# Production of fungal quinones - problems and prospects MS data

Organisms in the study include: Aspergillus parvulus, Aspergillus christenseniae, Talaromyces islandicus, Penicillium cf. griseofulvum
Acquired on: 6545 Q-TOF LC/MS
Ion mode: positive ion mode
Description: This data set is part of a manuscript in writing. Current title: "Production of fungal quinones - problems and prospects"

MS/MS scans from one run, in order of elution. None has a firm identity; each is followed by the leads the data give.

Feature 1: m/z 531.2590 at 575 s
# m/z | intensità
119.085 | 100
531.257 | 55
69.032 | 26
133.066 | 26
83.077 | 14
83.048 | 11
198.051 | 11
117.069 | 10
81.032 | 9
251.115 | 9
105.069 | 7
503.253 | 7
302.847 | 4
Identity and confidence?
Fragments with one fitting formula: 119.085 C9H11+, 117.069 C9H9+. No formula scored well. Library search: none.

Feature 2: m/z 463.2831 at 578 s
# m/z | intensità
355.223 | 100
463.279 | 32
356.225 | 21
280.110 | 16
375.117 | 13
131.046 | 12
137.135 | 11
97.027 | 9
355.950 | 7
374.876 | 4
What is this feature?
Tentative composition C28H40NaO4+. This scan alone may not settle the call. Estimated probability 0.79.
Ranked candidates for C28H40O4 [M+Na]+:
  Jiangxienone, CC(C)C(C)C=CC(C)C1CCC2C(=CC(=O)OC3(C)CCC=CC3=O)C(=O)CCC21C 0.29
  other 0.71
Peaks:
  463.279 = C28H40NaO4+ precursor
  131.046 = C7H8NaO+
  97.027 = C5H5O2+

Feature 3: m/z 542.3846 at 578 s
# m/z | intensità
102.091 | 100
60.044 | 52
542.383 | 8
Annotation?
Fragments with one fitting formula: 60.044 C2H6NO+. Candidate ion formulas, none certain: C33H52NO5+, score 0.25. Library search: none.

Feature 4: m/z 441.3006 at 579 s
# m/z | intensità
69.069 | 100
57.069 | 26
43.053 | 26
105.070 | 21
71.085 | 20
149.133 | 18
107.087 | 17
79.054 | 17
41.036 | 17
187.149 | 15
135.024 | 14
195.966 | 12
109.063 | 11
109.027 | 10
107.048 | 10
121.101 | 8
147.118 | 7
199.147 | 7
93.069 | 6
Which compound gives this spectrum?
Ion C28H41O4+, likely [M+H]+ of C28H40O4; structure open. This scan alone may not settle the call. Estimated probability 0.79.
Ranked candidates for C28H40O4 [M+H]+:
  Jiangxienone, CC(C)C(C)C=CC(C)C1CCC2C(=CC(=O)OC3(C)CCC=CC3=O)C(=O)CCC21C 0.14
  other 0.86
Peaks:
  199.147 = C15H19+
  149.133 = C11H17+
  147.118 = C11H15+
  121.101 = C9H13+
  109.063 = C7H9O+
  109.027 = C6H5O2+
  107.048 = C7H7O+
  105.070 = C8H9+
  93.069 = C7H9+
  79.054 = C6H7+
  71.085 = C5H11+
  69.069 = C5H9+
  57.069 = C4H9+
  43.053 = C3H7+

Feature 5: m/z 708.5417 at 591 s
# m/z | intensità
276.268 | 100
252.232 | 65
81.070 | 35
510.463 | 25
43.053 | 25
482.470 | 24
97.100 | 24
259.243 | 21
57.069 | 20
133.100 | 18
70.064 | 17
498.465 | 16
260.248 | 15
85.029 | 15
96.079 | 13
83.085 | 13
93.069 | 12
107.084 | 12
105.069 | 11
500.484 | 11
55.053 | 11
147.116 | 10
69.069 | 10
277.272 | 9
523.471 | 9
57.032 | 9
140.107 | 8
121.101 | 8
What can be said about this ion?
Ion C41H74NO8+, likely [M+H]+ of C41H73NO8; structure open. Estimated probability 0.71.
Peaks:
  523.471 = C33H63O4+
  510.463 = C35H60NO+
  500.484 = C34H62NO+
  498.465 = C34H60NO+
  482.470 = C34H60N+
  276.268 = C19H34N+
  259.243 = C19H31+
  252.232 = C16H30NO+
  147.116 = C11H15+
  140.107 = C8H14NO+
  133.100 = C10H13+
  121.101 = C9H13+
  107.084 = C8H11+
  105.069 = C8H9+
  97.100 = C7H13+
  96.079 = C6H10N+
  93.069 = C7H9+
  85.029 = C4H5O2+
  83.085 = C6H11+
  81.070 = C6H9+
  70.064 = C4H8N+
  69.069 = C5H9+
  57.069 = C4H9+
  57.032 = C3H5O+
  55.053 = C4H7+
  43.053 = C3H7+

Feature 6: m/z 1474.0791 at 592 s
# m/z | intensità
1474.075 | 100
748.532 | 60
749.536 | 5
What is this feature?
Ion formula C82H150N2NaO18+; adduct and structure open. Another ion of the same compound would help confirm this.

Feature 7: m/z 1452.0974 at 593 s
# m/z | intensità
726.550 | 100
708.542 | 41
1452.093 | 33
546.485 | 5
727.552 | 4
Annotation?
Tentative composition C82H151N2O18+. Another ion of the same compound would help confirm this. Some main peaks are unassigned, so the spectrum may be mixed.

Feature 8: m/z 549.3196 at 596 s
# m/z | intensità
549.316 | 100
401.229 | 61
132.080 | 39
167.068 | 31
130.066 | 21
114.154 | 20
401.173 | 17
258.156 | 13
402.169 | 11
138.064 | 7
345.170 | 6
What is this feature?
Tentative composition C32H46NaO6+. Another ion of the same compound would help confirm this. Estimated probability 0.55.
Peaks:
  549.316 = C32H46NaO6+ precursor
  345.170 = C20H25O5+
  167.068 = C7H12NaO3+
